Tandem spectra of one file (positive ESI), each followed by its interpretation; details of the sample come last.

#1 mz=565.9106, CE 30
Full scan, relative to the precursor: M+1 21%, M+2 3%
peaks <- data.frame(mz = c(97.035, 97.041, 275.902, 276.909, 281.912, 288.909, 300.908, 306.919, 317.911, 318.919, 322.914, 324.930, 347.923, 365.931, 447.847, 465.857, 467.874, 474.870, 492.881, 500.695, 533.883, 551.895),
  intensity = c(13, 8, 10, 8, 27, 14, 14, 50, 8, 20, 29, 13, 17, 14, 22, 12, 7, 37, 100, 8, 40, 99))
Reads as inorganic or metal-containing ion. Estimated probability 0.80. Retention 1315 s.

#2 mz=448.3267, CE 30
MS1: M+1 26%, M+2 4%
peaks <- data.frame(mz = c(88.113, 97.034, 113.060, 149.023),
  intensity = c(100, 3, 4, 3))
Small ions: 88.113 C5H14N+. Tentative formulas, best first: C23H46NO7+ (score 0.68, explains 58%). Retention 1320 s.

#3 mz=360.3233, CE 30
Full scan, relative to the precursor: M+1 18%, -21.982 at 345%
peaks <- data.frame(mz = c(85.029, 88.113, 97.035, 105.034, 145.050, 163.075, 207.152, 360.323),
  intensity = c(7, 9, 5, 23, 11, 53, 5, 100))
Composition C22H43NNaO+; not identified further. Another ion of the same compound would help confirm this. Retention 1313 s.

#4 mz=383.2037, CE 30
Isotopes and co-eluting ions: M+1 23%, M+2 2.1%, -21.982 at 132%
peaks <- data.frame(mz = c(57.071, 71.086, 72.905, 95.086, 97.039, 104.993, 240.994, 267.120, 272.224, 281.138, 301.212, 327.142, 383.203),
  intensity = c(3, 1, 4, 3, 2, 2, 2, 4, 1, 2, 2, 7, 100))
Tentatively Tributyl citrate, CCCCOC(=O)CC(O)(CC(=O)OCCCC)C(=O)OCCCC or a related isomer (C18H32O7, [M+Na]+). Estimated probability 0.61. Retention 1316 s.
Peaks:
  57.071 = C4H9+
  71.086 = C5H11+
  95.086 = C7H11+
  267.120 = C12H20NaO5+
  327.142 = C14H24NaO7+
  383.203 = precursor
Ranked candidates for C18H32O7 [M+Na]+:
  0.46 Tributyl citrate, CCCCOC(=O)CC(O)(CC(=O)OCCCC)C(=O)OCCCC
  0.23 tris(2-methylpropyl) 2-hydroxypropane-1,2,3-tricarboxylate, CC(C)COC(=O)CC(O)(CC(=O)OCC(C)C)C(=O)OCC(C)C
  0.31 not listed

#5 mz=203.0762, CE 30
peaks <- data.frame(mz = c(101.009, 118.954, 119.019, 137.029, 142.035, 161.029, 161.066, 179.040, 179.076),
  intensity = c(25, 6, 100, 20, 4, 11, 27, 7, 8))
Reads as magnesium adduct ion (MgC7H15O5+). Estimated probability 0.66. The spectrum may be mixed. Retention 1312 s.

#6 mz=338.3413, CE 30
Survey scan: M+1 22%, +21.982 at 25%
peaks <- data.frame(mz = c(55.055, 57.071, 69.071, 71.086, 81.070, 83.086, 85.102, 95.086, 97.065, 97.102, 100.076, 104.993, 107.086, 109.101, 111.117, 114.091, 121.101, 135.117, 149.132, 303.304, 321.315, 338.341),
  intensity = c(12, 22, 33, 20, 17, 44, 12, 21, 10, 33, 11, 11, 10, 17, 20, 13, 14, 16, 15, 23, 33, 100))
Probably FA 22:1 amide, C22H43NO, as [M+H]+. Estimated probability 0.85. Retention 1314 s.
Peaks:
  55.055 = C4H7+
  57.071 = C4H9+
  69.071 = C5H9+
  71.086 = C5H11+
  81.070 = C6H9+
  83.086 = C6H11+
  85.102 = C6H13+
  95.086 = C7H11+
  97.065 = C6H9O+
  97.102 = C7H13+
  100.076 = C5H10NO+
  107.086 = C8H11+
  109.101 = C8H13+
  111.117 = C8H15+
  114.091 = C6H12NO+
  121.101 = C9H13+
  135.117 = C10H15+
  149.132 = C11H17+
  338.341 = precursor

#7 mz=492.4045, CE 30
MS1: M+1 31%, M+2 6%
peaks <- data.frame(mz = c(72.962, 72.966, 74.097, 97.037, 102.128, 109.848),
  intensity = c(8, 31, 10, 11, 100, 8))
Tentative composition C30H54NO4+. A better scan would help confirm this. Estimated probability 0.78. Retention 1317 s.

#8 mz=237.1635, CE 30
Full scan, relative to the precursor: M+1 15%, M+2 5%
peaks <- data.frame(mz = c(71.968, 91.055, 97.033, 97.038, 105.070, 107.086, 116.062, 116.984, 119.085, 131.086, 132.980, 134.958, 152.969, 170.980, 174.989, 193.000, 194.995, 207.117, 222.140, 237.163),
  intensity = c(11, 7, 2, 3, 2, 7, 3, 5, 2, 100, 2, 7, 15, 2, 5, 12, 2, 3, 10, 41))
Tentative composition C18H21+. Estimated probability 0.70. Retention 1315 s.
Peaks:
  91.055 = C7H7+
  107.086 = C8H11+
  131.086 = C10H11+
  237.163 = precursor
Ranked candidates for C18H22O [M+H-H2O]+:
  0.21 1,1-bis(3,5-dimethylphenyl)ethanol, Cc1cc(C)cc(C(C)(O)c2cc(C)cc(C)c2)c1
  0.04 1,1-bis(2,5-dimethylphenyl)ethanol, Cc1ccc(C)c(C(C)(O)c2cc(C)ccc2C)c1
  0.04 1,1-bis(2,6-dimethylphenyl)ethanol, Cc1cccc(C)c1C(C)(O)c1c(C)cccc1C
  0.71 not listed

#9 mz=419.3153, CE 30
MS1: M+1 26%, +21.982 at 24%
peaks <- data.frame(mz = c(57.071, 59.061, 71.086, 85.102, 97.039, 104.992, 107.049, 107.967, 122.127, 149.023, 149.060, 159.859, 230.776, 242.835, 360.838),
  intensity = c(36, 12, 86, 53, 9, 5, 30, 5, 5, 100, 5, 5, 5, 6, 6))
Tentative formulas, best first: C26H43O4+ (score 0.93, explains 55%). Top candidate: [M+H]+ of C26H42O4. Under C26H43O4+: peaks explained: 149.060 C9H9O2+, 149.023 C8H5O3+, 107.049 C7H7O+, 85.102 C6H13+, 71.086 C5H11+, 57.071 C4H9+. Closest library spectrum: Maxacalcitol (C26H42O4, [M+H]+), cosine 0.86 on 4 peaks; too weak to name it. Retention 1320 s.

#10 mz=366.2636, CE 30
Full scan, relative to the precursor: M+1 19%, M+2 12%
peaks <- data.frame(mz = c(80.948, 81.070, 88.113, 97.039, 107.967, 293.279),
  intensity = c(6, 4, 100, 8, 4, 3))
Composition C21H36NO4+; not identified further. A better scan would help confirm this. Estimated probability 0.94. Retention 1315 s.
Peaks:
  81.070 = C6H9+
  88.113 = C5H14N+

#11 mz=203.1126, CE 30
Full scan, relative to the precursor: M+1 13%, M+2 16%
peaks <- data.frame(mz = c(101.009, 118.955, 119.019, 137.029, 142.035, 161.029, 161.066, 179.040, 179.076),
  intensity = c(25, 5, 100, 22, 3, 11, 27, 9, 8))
Reads as magnesium adduct ion (MgC8H19O4+). Estimated probability 0.80. Retention 1317 s.

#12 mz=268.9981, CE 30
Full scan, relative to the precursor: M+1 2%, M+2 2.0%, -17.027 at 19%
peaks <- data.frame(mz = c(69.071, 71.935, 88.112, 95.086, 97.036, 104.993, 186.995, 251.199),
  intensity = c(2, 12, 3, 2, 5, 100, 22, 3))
Reads as salt cluster ion (C6H9O6Na4+). Estimated probability 0.97. Retention 1319 s.

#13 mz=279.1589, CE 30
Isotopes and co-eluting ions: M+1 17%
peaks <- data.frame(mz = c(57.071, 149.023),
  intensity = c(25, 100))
C16H23O4+; most likely C16H22O4 as [M+H]+. No structure assigned. Likely class: Benzene and substituted derivatives. Estimated probability 1.00. Retention 1322 s.
Peaks:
  57.071 = C4H9+
  149.023 = C8H5O3+
Ranked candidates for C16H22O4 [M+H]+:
  0.30 Dibutyl phthalate, CCCCOC(=O)c1ccccc1C(=O)OCCCC
  0.11 Diisobutyl phthalate, CC(C)COC(=O)c1ccccc1C(=O)OCC(C)C
  0.59 not listed

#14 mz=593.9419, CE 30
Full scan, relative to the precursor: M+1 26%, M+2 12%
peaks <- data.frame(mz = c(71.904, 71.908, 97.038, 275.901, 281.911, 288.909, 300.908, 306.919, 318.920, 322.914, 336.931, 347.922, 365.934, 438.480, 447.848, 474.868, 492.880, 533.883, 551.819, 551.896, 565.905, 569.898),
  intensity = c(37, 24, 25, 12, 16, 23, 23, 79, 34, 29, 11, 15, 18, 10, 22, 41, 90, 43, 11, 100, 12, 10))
Reads as inorganic or metal-containing ion. Estimated probability 0.80. Retention 1316 s.

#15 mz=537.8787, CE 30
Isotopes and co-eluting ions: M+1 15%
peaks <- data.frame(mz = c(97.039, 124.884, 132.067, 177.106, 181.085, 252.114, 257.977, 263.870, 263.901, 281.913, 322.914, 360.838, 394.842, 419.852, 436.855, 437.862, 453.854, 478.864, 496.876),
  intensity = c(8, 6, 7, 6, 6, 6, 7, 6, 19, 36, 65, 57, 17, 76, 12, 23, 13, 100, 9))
Reads as inorganic or metal-containing ion. Estimated probability 0.80. Retention 1319 s.

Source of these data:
Source: Mus musculus
Acquired on: Thermo Q Exactive Plus Orbitrap
Method: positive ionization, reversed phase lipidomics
Time: 48 hours after transfection
Strain: N2A Piezo1 knockout cell line
Material: Neuro2A cells
Run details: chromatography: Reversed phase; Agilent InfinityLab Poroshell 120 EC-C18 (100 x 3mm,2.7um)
Title: Analysis of lipid profiles of N2A-Pz1-KO cells expressing tdTOMATO-vector (mock), TMEM120A, or TMEM120B
